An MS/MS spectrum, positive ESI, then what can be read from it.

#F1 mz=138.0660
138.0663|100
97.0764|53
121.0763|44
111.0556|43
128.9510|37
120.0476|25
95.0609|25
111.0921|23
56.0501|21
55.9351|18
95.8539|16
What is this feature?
Ion C6H8N3O+, likely [M+H]+ of C6H7N3O; structure open. tR 16.6 min.

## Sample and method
Organism or sample type: Gossypium
MS platform: Q Exactive
Preparation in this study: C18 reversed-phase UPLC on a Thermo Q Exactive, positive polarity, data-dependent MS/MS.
Material: cotton leaves
Method: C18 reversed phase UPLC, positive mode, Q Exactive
Dataset: Massive Cotton pos gutcontent faeces
Repository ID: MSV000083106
